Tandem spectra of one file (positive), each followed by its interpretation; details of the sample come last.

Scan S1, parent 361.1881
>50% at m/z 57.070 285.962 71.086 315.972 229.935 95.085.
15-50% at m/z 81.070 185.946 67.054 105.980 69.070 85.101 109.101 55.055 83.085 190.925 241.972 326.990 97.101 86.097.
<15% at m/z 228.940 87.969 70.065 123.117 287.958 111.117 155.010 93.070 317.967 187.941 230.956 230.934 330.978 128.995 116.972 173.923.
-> Low-mass fragments fit 123.117 C9H15+, 111.117 C8H15+, 109.101 C8H13+, 97.101 C7H13+, 95.085 C7H11+, 93.070 C7H9+, 86.097 C5H12N+, 85.101 C6H13+, 83.085 C6H11+, 81.070 C6H9+, 71.086 C5H11+, 70.065 C4H8N+, 69.070 C5H9+, 67.054 C5H7+, 57.070 C4H9+, 55.055 C4H7+. Often a marker: 86.097 (leucine or isoleucine immonium); isomers are possible. No formula scored well. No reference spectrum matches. Eluted at 5.7 min.

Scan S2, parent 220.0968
>50% at m/z 84.044 [C4H6NO+] 192.065 [C10H10NO3+ (C2H4 lost)] 220.095 [C12H14NO3+ precursor] 155.933 137.922.
15-50% at m/z 90.055 [C3H8NO2+] 109.028 [C6H5O2+] 178.949 81.034 [C5H5O+] 174.091 [C11H12NO+ (CH2O2 lost)] 96.896 202.106 164.070 [C9H10NO2+ (C3H4O lost)] 146.060 [C9H8NO+ (C3H6O2 lost)] 105.070 [C8H9+] 202.143 202.086 [C12H12NO2+ (H2O lost)] 136.075 [C8H10NO+ (C4H4O2 lost)] 174.055 [C10H8NO2+ (C2H6O lost)].
<15% at m/z 120.081 [C8H10N+] 124.076 [C7H10NO+ (C5H4O2 lost)] 192.102 [C11H14NO2+ (CO lost)] 56.965 118.065 [C8H8N+] 114.063 72.044 [C3H6NO+] 174.128 160.076 [C10H10NO+ (C2H4O2 lost)] 178.085 [C10H12NO2+ (C2H2O lost)] 98.023 [C4H4NO2+] 89.042 146.096 [C10H12N+ (C2H2O3 lost)] 113.059 [C6H9O2+] 122.060 [C7H8NO+ (C5H6O2 lost)] 121.065 [C8H9O+ (C4H5NO2 lost)] 83.049 [C5H7O+].
-> Tentative composition C12H14NO3+. Eluted at 5.9 min.

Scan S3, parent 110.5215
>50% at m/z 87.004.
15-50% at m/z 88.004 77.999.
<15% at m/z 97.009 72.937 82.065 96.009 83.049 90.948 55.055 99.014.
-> No formula scored well. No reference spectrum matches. Eluted at 6.2 min.

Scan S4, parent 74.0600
>50% at m/z 74.060 [C3H8NO+ precursor] 56.050 [C3H6N+ (H2O lost)].
15-50% at m/z 57.034 [C3H5O+ (NH3 lost)].
-> [M+H]+ of C3H7NO; best candidate, uncertain: Aminoacetone, CC(=O)CN. Eluted at 7.5 min.
Candidates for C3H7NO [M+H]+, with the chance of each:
- Aminoacetone, CC(=O)CN, p=0.52
- other, p=0.48

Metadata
Organism: Mus musculus
MS platform: Q Exactive
Preparation in this study: Aqueous-organic mixed extraction of stomach tissue; reverse phase C8 LC, Q Exactive Plus, positive ESI, data-dependent MS2.
Run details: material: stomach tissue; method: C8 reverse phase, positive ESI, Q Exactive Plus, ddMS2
Title: Mice GIMap Stomach Positive
